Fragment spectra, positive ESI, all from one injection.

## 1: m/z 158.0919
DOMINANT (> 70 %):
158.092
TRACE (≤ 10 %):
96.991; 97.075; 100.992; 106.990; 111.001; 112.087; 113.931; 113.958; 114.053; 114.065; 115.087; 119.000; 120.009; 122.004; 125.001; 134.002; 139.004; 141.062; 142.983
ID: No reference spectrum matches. No formula scored well. Mass differences fit HNCO to 115.087, CH2O2 to 112.087. By mass alone: 115.087 C5H11N2O+, 114.065 C4H8N3O+. Retention time: 0.3 min.

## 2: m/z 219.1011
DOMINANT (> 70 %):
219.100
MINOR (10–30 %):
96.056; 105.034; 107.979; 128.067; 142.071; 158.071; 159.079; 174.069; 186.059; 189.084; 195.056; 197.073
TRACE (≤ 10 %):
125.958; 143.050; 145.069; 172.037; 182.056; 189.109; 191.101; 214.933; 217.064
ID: Best ion formula, uncertain: C13H15O3+. Retention time: 2.2 min.

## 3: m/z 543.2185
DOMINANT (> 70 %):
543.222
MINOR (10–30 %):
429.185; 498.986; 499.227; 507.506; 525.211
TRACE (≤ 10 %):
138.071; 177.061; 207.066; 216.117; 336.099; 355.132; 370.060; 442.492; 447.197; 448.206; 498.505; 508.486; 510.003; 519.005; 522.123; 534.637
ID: Best ion formula, uncertain: C27H36NaO10+. Retention time: 3.3 min.

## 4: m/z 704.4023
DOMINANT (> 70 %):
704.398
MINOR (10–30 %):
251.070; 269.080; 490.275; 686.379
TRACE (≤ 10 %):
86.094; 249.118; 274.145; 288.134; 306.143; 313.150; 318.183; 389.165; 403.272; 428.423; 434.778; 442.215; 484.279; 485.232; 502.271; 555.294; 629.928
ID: Best ion formula, uncertain: C34H54N7O9+. A better scan would help confirm this. (p = 0.72). Retention time: 4.5 min.
Annotated peaks: 249.118 C8H17N4O5+; 251.070 C16H11O3+; 288.134 C15H18N3O3+; 389.165 C15H25N4O8+; 704.398 C34H54N7O9+ precursor

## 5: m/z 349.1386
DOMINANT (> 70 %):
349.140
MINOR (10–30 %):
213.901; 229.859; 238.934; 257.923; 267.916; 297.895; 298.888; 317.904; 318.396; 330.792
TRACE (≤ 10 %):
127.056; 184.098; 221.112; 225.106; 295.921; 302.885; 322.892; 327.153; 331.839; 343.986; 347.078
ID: Best ion formula, uncertain: C20H22NaO4+. Another ion of the same compound would help confirm this. Some main peaks are unassigned, so the spectrum may be mixed. Retention time: 6.6 min.

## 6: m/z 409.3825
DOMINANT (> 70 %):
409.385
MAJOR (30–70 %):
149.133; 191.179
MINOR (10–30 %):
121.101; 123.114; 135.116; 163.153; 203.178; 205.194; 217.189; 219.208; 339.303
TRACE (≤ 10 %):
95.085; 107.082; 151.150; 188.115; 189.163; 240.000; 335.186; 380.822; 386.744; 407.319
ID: Best ion formula, uncertain: C30H49+. Retention time: 11.3 min.

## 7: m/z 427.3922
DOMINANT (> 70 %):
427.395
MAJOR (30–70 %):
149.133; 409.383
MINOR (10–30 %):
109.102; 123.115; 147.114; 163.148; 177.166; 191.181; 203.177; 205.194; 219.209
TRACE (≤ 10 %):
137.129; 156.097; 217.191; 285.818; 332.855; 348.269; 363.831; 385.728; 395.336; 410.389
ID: Composition C30H51O+; not identified further. Retention time: 11.3 min.

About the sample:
Source: Citrus sinensis
MS platform: maXis 4G
Preparation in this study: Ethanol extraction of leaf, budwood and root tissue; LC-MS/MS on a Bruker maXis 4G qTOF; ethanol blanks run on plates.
Material: Budwood
Disease rating: 5
Strain: Valencia scion
Extract: ethanol
Genotype: rootstock Swingle
Setting: orchard grove
Health: Sick
Study: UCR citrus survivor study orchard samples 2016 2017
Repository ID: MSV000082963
